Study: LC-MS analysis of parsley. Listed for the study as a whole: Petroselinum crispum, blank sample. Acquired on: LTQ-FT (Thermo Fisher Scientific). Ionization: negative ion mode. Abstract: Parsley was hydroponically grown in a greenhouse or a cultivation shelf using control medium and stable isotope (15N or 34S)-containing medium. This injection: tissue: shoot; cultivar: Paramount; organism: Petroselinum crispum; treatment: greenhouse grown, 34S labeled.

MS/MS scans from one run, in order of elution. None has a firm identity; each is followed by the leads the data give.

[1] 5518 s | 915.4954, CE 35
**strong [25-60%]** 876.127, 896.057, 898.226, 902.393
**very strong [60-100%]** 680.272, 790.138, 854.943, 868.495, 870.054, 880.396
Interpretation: Best ion formula, uncertain: C46H75O18-. A better scan would help confirm this. Some main peaks are unassigned, so the spectrum may be mixed.

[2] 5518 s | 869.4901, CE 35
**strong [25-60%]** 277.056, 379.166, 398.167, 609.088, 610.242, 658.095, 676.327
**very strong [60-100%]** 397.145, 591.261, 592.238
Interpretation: Best ion formula, uncertain: C45H73O16-. This ion alone may not settle the call.

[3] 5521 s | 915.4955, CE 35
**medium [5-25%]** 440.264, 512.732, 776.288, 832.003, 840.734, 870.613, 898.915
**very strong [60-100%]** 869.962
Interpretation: Best ion formula, uncertain: C46H75O18-. A better scan would help confirm this. Some main peaks are unassigned, so the spectrum may be mixed.

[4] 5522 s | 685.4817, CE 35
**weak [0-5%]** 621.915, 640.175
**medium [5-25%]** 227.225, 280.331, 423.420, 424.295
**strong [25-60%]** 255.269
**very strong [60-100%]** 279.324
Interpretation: Best ion formula, uncertain: C38H70O8P-. A better scan would help confirm this. Some main peaks are unassigned, so the spectrum may be mixed.

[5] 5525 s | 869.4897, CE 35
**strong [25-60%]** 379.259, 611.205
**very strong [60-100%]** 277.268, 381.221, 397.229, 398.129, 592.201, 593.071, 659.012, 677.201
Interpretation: Best ion formula, uncertain: C45H73O16-. This ion alone may not settle the call. Some main peaks are unassigned, so the spectrum may be mixed.

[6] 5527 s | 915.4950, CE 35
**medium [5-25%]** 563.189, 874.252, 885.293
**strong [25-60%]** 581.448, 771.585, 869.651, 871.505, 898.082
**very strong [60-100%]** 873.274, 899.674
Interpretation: Best ion formula, uncertain: C46H75O18-. Some main peaks are unassigned, so the spectrum may be mixed.

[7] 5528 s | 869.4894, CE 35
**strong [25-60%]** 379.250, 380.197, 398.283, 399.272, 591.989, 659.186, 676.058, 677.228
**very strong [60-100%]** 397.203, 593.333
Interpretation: Best ion formula, uncertain: C45H73O16-. This ion alone may not settle the call.

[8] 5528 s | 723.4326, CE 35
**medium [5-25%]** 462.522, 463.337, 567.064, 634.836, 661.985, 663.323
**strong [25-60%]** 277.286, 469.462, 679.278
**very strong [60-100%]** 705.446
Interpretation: Best ion formula, uncertain: C39H63O12-. Some main peaks are unassigned, so the spectrum may be mixed.

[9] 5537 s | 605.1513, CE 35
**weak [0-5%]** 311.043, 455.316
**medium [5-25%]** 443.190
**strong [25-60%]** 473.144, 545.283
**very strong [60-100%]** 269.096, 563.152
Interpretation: The ion is C28H29O15-. A better scan would help confirm this.

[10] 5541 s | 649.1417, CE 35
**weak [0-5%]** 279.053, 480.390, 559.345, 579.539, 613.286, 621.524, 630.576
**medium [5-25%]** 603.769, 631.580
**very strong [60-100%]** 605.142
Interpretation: Formula candidates: C30H25N4O13- 0.09.

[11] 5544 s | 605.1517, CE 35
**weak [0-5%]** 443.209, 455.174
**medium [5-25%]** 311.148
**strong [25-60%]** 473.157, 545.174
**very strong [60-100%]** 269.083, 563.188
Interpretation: The ion is C28H29O15-. A better scan would help confirm this. Some main peaks are unassigned, so the spectrum may be mixed.

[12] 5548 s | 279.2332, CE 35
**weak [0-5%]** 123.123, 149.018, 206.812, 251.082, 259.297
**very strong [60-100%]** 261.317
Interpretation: Best ion formula, uncertain: C18H31O2-. Some main peaks are unassigned, so the spectrum may be mixed.

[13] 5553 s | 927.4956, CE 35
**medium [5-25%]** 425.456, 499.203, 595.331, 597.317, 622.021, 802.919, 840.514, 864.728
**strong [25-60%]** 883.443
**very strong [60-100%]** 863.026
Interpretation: Best ion formula, uncertain: C47H75O18-. A better scan would help confirm this. Some main peaks are unassigned, so the spectrum may be mixed.

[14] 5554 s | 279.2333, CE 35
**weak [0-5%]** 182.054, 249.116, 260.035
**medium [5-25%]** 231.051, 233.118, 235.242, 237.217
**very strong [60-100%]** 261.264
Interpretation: Best ion formula, uncertain: C18H31O2-. A better scan would help confirm this. Some main peaks are unassigned, so the spectrum may be mixed.

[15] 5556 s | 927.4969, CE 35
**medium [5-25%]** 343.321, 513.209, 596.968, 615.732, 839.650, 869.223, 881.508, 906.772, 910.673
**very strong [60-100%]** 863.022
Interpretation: Best ion formula, uncertain: C47H75O18-. A better scan would help confirm this. Some main peaks are unassigned, so the spectrum may be mixed.

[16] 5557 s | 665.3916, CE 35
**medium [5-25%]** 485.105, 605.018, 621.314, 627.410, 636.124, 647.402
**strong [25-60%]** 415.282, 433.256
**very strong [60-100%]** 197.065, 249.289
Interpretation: Best ion formula, uncertain: C36H57O11-. This ion alone may not settle the call. Some main peaks are unassigned, so the spectrum may be mixed.

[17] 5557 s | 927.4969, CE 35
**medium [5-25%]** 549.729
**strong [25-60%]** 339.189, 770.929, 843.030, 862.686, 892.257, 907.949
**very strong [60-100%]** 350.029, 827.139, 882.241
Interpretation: Best ion formula, uncertain: C47H75O18-. A better scan would help confirm this. Some main peaks are unassigned, so the spectrum may be mixed.

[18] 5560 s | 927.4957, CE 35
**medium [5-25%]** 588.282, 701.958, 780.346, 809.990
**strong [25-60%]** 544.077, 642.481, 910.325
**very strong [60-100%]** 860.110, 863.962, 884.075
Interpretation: Best ion formula, uncertain: C47H75O18-. A better scan would help confirm this. Some main peaks are unassigned, so the spectrum may be mixed.

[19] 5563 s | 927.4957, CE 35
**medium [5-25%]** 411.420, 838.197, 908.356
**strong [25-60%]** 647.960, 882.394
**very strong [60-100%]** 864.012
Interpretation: Best ion formula, uncertain: C47H75O18-. A better scan would help confirm this. Some main peaks are unassigned, so the spectrum may be mixed.

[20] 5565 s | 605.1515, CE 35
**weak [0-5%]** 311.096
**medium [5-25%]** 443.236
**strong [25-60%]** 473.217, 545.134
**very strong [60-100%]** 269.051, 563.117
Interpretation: The ion is C28H29O15-. A better scan would help confirm this.

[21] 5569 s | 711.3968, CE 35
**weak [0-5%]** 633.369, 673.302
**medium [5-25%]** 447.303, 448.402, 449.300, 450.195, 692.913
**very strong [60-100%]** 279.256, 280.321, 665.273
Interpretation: Best ion formula, uncertain: C37H59O13-. A better scan would help confirm this. Some main peaks are unassigned, so the spectrum may be mixed.

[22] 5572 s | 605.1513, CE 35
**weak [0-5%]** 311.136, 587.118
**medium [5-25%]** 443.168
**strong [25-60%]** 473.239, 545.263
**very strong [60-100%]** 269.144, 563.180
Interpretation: The ion is C28H29O15-. A better scan would help confirm this. Some main peaks are unassigned, so the spectrum may be mixed.

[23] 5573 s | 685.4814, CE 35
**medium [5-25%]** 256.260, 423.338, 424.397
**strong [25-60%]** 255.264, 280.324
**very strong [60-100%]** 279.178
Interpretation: Best ion formula, uncertain: C38H70O8P-. A better scan would help confirm this.

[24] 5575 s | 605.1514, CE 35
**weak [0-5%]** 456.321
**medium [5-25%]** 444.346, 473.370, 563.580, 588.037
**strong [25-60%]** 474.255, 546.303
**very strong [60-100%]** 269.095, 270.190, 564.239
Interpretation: The ion is C28H29O15-. A better scan would help confirm this. Some main peaks are unassigned, so the spectrum may be mixed.

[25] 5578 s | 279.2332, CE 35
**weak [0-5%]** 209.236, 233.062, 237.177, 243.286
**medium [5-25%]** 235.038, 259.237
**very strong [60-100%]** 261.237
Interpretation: Best ion formula, uncertain: C18H31O2-. Some main peaks are unassigned, so the spectrum may be mixed.

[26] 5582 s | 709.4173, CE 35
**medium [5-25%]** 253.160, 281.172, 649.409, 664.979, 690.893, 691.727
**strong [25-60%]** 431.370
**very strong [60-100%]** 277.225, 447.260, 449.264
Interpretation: Formula candidates: C39H57N4O8- 0.09. The spectrum may be mixed.

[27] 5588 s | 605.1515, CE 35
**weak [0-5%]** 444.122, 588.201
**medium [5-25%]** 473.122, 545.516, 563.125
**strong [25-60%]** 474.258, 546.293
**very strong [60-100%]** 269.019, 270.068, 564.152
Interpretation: The ion is C28H29O15-. A better scan would help confirm this.

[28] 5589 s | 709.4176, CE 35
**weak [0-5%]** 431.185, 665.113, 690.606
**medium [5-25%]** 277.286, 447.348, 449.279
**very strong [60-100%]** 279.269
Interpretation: Formula candidates: C39H57N4O8- 0.08. The spectrum may be mixed.

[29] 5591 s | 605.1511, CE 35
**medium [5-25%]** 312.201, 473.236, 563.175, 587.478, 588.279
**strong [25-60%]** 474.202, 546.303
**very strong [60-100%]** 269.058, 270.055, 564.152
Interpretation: The ion is C28H29O15-. A better scan would help confirm this. Some main peaks are unassigned, so the spectrum may be mixed.

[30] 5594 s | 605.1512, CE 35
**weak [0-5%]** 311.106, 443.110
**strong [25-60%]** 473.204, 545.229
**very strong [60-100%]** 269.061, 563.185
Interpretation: The ion is C28H29O15-. A better scan would help confirm this. Some main peaks are unassigned, so the spectrum may be mixed.

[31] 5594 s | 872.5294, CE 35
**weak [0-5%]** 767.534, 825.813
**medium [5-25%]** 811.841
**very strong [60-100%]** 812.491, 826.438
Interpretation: The ion is C45H79NO13P-. A better scan would help confirm this.

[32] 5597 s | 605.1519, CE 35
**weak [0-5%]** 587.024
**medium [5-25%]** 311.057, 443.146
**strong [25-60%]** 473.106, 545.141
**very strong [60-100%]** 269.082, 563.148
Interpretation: The ion is C28H29O15-. A better scan would help confirm this.

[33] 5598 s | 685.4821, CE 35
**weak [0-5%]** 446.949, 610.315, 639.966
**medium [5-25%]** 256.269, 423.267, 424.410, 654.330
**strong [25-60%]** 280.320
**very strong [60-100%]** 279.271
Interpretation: Best ion formula, uncertain: C38H70O8P-. A better scan would help confirm this.

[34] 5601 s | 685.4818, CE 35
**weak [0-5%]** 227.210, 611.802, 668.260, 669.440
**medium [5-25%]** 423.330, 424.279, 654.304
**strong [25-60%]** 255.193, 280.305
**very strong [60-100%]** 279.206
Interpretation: Best ion formula, uncertain: C38H70O8P-. A better scan would help confirm this. Some main peaks are unassigned, so the spectrum may be mixed.
